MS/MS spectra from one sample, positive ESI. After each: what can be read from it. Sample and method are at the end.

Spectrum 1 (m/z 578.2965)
311.1642,100[C20H23O3+] 293.1535,40[C20H21O2+] 265.1570,24[C19H21O+] 329.1733,23[C20H25O4+] 283.1689,20[C19H23O2+] 88.0747,14 295.1687,14[C20H23O2+] 215.1053,13[C14H15O2+] 147.0800,13[C10H11O+] 95.0846,12[C7H11+]
Result: Best ion formula, uncertain: C30H44NO10+. Confidence 0.81. tR 3.5 min.

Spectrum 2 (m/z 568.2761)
311.1648,100[C20H23O3+] 283.1714,91 431.2057,75[C24H31O7+ loss of C4H11NO4] 491.2269,56[C26H35O9+ loss of C2H7NO2] 329.1779,43 371.1857,43[C22H27O5+ loss of C6H15NO6] 293.1531,31[C20H21O2+] 269.1483,24 187.0760,23 123.0800,21[C8H11O+]
Result: Best ion formula, uncertain: C28H42NO11+. A better scan would help confirm this. Confidence 0.78. tR 2.9 min.

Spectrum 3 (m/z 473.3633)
455.3526,100[C30H47O3+ loss of H2O] 217.1949,97[C16H25+] 121.1006,32 421.3480,24 456.3560,20 135.1160,20[C10H15+] 473.3669,14[precursor] 215.1797,14[C16H23+] 109.0998,11 218.1993,9
Result: Ion C30H49O4+, likely [M+H]+ of C30H48O4; structure open. Confidence 0.72. tR 3.4 min.

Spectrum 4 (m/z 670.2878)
291.1410,100 593.2432,79[C29H39NO12+•] 351.1619,66[C25H21NO+•] 309.1511,51[C23H19N+•] 105.0336,38[C7H5O+] 411.1828,26[C27H25NO3+•] 533.2208,21[C34H31NO5+•] 369.1728,21[C25H23NO2+•] 263.1445,20 173.0970,18
Result: Ion formula C35H44NO12+; adduct and structure open. Confidence 0.98. tR 3.9 min.

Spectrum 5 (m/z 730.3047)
291.1398,100 351.1600,93[C25H21NO+•] 105.0323,64[C7H5O+] 455.1862,56 411.1820,31[C27H25NO3+•] 351.1260,26[C14H23O10+] 309.1502,22[C23H19N+•] 533.2153,22[C31H33O8+ loss of C6H15NO6] 395.1679,19[C20H27O8+] 593.2385,18[C33H37O10+ loss of C4H11NO4]
Result: Ion formula C37H48NO14+; adduct and structure open. Confidence 1.00. tR 3.8 min.

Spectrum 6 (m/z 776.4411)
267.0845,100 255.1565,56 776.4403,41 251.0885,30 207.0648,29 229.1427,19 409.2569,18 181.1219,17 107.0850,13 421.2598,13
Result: Fragments with one fitting formula: 107.0850 C8H11+. tR 2.8 min.

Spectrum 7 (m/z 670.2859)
291.1387,100 593.2407,66 351.1601,58[C25H21NO+•] 309.1496,49[C23H19N+•] 105.0332,41[C7H5O+] 411.1823,23[C27H25NO3+•] 263.1441,21 173.0963,21[C12H13O+] 185.0962,18[C13H13O+] 333.1479,17[C22H21O3+]
Result: Ion formula C35H44NO12+; adduct and structure open. Confidence 0.98. tR 3.5 min.

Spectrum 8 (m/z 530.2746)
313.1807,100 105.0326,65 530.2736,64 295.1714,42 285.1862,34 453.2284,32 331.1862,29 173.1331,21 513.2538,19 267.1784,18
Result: Best ion formula, uncertain: C29H40NO8+. Another ion of the same compound would help confirm this. tR 3.8 min.

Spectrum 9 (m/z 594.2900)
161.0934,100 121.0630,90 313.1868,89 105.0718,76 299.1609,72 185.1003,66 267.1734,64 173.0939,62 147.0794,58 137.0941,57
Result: Best ion formula, uncertain: C30H44NO11+. A better scan would help confirm this. tR 3.6 min.

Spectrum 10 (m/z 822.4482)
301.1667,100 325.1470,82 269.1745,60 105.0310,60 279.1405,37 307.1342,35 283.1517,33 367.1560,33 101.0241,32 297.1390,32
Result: No confident match or formula. tR 3.5 min.

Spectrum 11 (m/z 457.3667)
217.1956,100[C16H25+] 439.3612,93 109.1011,29[C8H13+] 421.3475,28[C30H45O+ loss of 2 H2O] 121.1003,25 135.1192,25 440.3670,18 218.2001,14 161.1324,12[C12H17+] 457.3639,12[precursor]
Result: Ion C30H49O3+, likely [M+H]+ of C30H48O3; structure open. Confidence 0.85. tR 3.1 min.

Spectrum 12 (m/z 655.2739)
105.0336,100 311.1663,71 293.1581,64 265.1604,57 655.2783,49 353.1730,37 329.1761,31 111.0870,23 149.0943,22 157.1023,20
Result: Best ion formula, uncertain: C35H43O12+. Another ion of the same compound would help confirm this. tR 3.5 min.

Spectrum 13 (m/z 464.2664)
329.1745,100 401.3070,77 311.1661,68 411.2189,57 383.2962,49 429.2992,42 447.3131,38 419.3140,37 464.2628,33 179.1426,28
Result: Unknown. tR 3.7 min.

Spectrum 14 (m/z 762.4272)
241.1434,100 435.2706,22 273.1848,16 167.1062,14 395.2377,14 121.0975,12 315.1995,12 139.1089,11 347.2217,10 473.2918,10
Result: Unassigned. tR 3.3 min.

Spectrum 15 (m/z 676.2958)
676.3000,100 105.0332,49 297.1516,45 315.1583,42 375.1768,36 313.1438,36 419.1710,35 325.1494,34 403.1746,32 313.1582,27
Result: Unknown. tR 3.6 min.

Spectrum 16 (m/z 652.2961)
311.1640,100[C20H23O3+] 293.1541,83[C20H21O2+] 443.2032,33[C25H31O7+] 173.0938,32 291.1362,28[C20H19O2+] 351.1621,27[C25H21NO+•] 312.1664,20 425.1953,20[C25H29O6+] 175.0775,19 283.1770,18[C15H25NO4+•]
Result: Best ion formula, uncertain: C32H46NO13+. Confidence 0.59. tR 3.7 min.

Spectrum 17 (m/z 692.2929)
692.2903,100[precursor] 375.1808,48[C21H27O6+] 343.1540,32[C20H23O5+] 325.1433,25[C20H21O4+] 297.1478,25[C19H21O3+] 105.0331,23[C7H5O+] 315.1590,20[C19H23O4+] 403.1751,18[C22H27O7+] 333.1684,11[C19H25O5+] 361.1623,11[C20H25O6+]
Result: Ion C34H46NO14+, likely [M+NH4]+ of C34H42O14; structure open. Confidence 0.83. tR 2.8 min.

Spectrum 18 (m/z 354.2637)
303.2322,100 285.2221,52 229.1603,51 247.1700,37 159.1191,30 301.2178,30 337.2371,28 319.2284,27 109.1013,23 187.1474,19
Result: Ion formula C20H36NO4+; adduct and structure open. A better scan would help confirm this. tR 2.7 min.

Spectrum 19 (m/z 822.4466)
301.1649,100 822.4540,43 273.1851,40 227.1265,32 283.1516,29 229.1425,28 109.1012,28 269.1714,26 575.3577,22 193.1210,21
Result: Fragments with one fitting formula: 109.1012 C8H13+. tR 3.0 min.

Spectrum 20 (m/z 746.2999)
367.1528,100[C22H23O5+] 105.0341,94[C7H5O+] 307.1327,82[C20H19O3+] 427.1823,74[C20H29NO9+•] 409.1701,60[C17H29O11+] 669.2525,53[C35H41O13+ loss of C2H7NO2] 241.1437,52[C13H21O4+] 349.1446,51[C25H19NO+•] 469.1882,46[C19H33O13+] 325.1418,37[C20H21O4+]
Result: Best ion formula, uncertain: C37H48NO15+. A better scan would help confirm this. Confidence 0.88. tR 3.1 min.

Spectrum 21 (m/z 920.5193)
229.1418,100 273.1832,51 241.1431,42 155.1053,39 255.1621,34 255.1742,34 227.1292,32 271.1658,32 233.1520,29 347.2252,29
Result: Unknown. tR 2.6 min.

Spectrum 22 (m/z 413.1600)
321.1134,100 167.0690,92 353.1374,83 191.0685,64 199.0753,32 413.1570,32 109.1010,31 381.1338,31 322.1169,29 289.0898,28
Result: Best ion formula, uncertain: C23H25O7+. tR 2.8 min.

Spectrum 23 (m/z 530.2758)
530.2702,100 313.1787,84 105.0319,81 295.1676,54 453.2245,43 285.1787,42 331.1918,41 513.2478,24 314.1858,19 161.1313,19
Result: Losses from the precursor: NH3 to 513.2478. Fragments with one fitting formula: 161.1313 C12H17+. tR 3.4 min.

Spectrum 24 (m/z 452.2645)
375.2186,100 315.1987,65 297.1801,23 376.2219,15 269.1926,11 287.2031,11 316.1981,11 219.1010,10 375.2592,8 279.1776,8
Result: Ion formula C24H38NO7+; adduct and structure open. tR 3.6 min.

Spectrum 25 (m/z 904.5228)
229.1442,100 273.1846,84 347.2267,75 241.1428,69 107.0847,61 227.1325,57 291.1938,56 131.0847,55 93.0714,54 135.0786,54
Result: Fragments with one fitting formula: 131.0847 C10H11+, 107.0847 C8H11+. tR 3.3 min.

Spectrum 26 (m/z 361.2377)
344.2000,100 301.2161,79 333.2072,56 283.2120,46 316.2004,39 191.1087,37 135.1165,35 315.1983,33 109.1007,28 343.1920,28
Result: Best ion formula, uncertain: C22H33O4+. tR 3.9 min.

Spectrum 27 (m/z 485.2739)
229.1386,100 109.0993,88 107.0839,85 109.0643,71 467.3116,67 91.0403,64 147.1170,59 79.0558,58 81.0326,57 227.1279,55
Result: Best ion formula, uncertain: C25H41O9+. Much of the strong signal is not assigned to this ion. tR 3.2 min.

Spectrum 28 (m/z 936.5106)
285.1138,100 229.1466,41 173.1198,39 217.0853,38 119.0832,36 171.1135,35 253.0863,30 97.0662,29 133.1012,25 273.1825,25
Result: Unknown. tR 2.7 min.

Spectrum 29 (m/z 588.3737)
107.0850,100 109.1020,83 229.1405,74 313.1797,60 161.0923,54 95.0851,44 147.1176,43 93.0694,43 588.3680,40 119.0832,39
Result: Best ion formula, uncertain: C30H54NO10+. A better scan would help confirm this. tR 3.7 min.

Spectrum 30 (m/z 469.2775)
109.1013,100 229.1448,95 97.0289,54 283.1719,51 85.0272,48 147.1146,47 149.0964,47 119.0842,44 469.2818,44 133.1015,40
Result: Best ion formula, uncertain: C25H41O8+. A better scan would help confirm this. tR 3.5 min.

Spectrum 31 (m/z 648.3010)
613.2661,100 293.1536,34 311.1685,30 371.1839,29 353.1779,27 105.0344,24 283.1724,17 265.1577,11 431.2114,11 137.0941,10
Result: Best ion formula, uncertain: C33H46NO12+. tR 2.8 min.

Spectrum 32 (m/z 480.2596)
313.1802,100[C20H25O3+ loss of C5H13NO5] 295.1703,18 314.1836,14 267.1718,12 225.1273,6[C16H17O+] 139.1131,6 285.1841,6[C19H25O2+ loss of C6H13NO6] 107.0857,5[C8H11+] 283.1695,5[C19H23O2+ loss of C6H15NO6] 251.1423,4
Result: Ion C25H38NO8+, likely [M+NH4]+ of C25H34O8; structure open. Confidence 0.77. tR 3.1 min.

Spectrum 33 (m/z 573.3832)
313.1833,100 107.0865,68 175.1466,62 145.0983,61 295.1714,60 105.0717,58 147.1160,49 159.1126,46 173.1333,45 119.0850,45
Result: Fragments with one fitting formula: 159.1126 C7H15N2O2+, 147.1160 C11H15+, 119.0850 C9H11+. tR 2.7 min.

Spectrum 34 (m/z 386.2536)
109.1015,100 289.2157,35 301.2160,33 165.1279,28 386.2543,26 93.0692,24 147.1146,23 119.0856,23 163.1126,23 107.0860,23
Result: Ion formula C20H36NO6+; adduct and structure open. tR 3.1 min.

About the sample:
Species: Euphorbia segetalis
Mass spectrometer: Maxis II q-TOF
Preparation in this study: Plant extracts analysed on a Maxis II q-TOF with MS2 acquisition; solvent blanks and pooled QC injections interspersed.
Project: Various plant parts
